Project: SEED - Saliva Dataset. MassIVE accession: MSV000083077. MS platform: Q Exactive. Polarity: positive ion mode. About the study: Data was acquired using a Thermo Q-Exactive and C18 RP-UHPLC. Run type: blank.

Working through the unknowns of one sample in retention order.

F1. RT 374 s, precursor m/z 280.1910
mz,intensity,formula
280.1907,100,precursor
224.1282,28,C12H18NO3+ loss of C4H8
82.9451,10,
109.1016,9,C8H13+ loss of C8H13NO3
57.0016,4,
ID: Best ion formula, uncertain: C16H26NO3+. Estimated probability 0.86.

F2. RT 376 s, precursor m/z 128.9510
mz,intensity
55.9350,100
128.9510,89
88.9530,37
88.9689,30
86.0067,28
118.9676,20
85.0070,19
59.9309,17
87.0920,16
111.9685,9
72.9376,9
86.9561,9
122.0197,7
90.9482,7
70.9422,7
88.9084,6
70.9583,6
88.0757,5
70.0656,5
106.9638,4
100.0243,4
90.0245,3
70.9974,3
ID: Reads as inorganic or metal-containing ion. Estimated probability 0.80.

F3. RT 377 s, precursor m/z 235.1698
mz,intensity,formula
235.1697,100,precursor
179.1066,35,C11H15O2+ loss of C4H8
57.0705,18,C4H9+ loss of C11H14O2
117.9974,5,
175.0340,4,
95.0923,4,
140.0452,4,
84.9597,4,
84.0609,4,
66.9433,3,
ID: Tentatively 3,5-Ditert-butyl-4-hydroxybenzaldehyde, CC(C)(C)c1cc(C=O)cc(C(C)(C)C)c1O (C15H22O2, [M+H]+). Estimated probability 0.52.
Possible structures for C15H22O2 [M+H]+ (probability): 52% 3,5-Ditert-butyl-4-hydroxybenzaldehyde, CC(C)(C)c1cc(C=O)cc(C(C)(C)C)c1O; 5% 3,5-Di-tert-butylsalicylaldehyde, CC(C)(C)c1cc(C=O)c(O)c(C(C)(C)C)c1; 43% none of these

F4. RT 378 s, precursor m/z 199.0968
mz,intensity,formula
74.0969,100,
91.0544,86,C7H7+ loss of C3H8O4
141.0551,57,C7H9O3+ loss of C3H6O
199.0965,54,precursor
59.0497,42,C3H7O+ loss of C7H8O3
100.0759,26,
158.1545,14,
92.0576,10,
109.0289,9,C6H5O2+ loss of C4H10O2
95.0490,7,C6H7O+ loss of C4H8O3
81.0337,7,C5H5O+ loss of C5H10O3
72.0450,7,
84.9600,6,
134.9615,6,
115.9642,6,
50.0725,5,
ID: C10H15O4+; most likely C10H14O4 as [M+H]+. No structure assigned. Estimated probability 0.82.

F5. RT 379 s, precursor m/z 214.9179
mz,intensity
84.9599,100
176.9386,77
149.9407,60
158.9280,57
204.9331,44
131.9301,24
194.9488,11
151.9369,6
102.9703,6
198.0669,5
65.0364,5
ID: Reads as inorganic or metal-containing ion. Estimated probability 0.80.

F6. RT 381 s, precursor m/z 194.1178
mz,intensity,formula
194.1177,100,precursor
135.0442,61,C8H7O2+ loss of C3H9N
58.0657,19,C3H8N+ loss of C8H8O2
107.0492,4,C7H7O+ loss of C4H9NO
136.0475,3,
71.9522,3,
111.9684,3,
148.9770,2,
58.9609,2,
ID: Tentatively (4-carboxyphenyl)methyl-trimethylazanium, C[N+](C)(C)Cc1ccc(C(=O)O)cc1 (C11H16NO2, [M]+). Estimated probability 0.58.
Possible structures for C11H16NO2 [M]+ (probability): 58% (4-carboxyphenyl)methyl-trimethylazanium, C[N+](C)(C)Cc1ccc(C(=O)O)cc1; 6% (3-carboxyphenyl)methyl-trimethylazanium, C[N+](C)(C)Cc1cccc(C(=O)O)c1; 36% none of these

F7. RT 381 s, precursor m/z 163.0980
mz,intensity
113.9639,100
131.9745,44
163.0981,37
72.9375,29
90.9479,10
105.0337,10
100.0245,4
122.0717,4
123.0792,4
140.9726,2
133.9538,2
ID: Best ion formula, uncertain: C8H11N4+. This spectrum alone may not be enough to confirm it. Much of the strong signal is not assigned to this ion.

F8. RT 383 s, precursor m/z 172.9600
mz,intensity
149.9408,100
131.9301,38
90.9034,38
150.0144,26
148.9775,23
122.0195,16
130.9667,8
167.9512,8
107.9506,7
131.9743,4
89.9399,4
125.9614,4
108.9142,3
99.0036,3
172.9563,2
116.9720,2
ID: Reads as inorganic or metal-containing ion. Estimated probability 0.80.

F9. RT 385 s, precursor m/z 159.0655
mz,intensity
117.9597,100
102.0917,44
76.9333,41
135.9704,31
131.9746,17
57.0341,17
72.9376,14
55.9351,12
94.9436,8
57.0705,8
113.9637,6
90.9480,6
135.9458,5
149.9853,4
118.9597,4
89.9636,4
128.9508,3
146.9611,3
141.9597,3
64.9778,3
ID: Best ion formula, uncertain: C7H11O4+. This scan alone may not settle the call. Much of the strong signal is not assigned to this ion.

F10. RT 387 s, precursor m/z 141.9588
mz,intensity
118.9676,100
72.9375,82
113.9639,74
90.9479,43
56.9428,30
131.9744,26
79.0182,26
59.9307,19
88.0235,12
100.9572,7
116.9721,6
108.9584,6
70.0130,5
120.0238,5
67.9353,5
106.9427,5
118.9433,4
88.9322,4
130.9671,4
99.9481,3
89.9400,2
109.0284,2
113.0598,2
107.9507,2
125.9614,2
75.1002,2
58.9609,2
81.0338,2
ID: Reads as inorganic or metal-containing ion. Estimated probability 0.80.

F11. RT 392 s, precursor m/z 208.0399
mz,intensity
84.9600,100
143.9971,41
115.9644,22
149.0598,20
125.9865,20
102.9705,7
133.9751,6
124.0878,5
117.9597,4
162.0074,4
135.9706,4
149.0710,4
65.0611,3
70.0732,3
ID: Reads as calcium adduct ion (CaC7H10N3O2+). Estimated probability 0.80.

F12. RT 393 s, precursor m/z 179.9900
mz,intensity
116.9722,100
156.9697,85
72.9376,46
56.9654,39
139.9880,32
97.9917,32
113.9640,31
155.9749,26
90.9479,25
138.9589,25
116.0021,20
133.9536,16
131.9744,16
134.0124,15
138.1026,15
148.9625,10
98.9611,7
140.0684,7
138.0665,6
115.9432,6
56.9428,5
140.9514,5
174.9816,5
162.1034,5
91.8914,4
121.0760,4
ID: Reads as inorganic or metal-containing ion. Estimated probability 0.80.

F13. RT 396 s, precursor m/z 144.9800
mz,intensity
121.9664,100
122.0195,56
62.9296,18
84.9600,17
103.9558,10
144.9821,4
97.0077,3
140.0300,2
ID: Reads as inorganic or metal-containing ion. Estimated probability 0.80.

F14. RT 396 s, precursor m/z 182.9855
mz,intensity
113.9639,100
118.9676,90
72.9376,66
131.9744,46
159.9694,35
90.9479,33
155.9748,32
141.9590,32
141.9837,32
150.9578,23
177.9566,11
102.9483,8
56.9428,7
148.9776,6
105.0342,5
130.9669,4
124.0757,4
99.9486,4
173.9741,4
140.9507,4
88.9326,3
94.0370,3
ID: Reads as inorganic or metal-containing ion. Estimated probability 0.80.

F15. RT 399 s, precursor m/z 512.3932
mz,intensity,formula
312.2900,100,C19H38NO2+
255.2325,46,C16H31O2+
123.1170,40,C9H15+
512.3969,30,precursor
102.0918,16,C5H12NO+
435.8526,9,
89.0602,9,
91.9411,9,
133.0862,9,
305.7369,8,
362.0129,8,
57.0704,8,C4H9+
172.9782,8,
ID: C29H54NO6+; most likely C29H53NO6 as [M+H]+. No structure assigned. Estimated probability 0.74.
Possible structures for C29H53NO6 [M+H]+ (probability): 17% CCCCCCCCCCCCCC(=O)OCCN1C(C)(C)CC(OC(=O)CCC(=O)O)CC1(C)C (in silico); 83% none of these

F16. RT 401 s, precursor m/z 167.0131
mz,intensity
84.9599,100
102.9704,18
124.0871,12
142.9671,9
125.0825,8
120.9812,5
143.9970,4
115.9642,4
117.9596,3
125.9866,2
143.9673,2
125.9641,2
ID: Reads as inorganic or metal-containing ion. Estimated probability 0.80.

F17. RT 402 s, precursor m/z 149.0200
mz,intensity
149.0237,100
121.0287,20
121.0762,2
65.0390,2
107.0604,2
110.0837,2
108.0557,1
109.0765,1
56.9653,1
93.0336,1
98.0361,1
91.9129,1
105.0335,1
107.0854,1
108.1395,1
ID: Small ions: 93.0336 C6H5O+, 65.0390 C5H5+. No confident formula. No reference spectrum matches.

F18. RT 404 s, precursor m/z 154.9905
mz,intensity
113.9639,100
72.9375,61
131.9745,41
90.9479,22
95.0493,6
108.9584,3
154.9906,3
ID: Reads as inorganic or metal-containing ion. Estimated probability 0.80.

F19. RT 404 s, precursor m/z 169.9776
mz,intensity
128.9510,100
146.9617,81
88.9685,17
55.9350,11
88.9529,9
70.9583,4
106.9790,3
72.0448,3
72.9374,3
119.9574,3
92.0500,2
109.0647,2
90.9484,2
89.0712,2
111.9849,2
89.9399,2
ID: Reads as inorganic or metal-containing ion. Estimated probability 0.80.
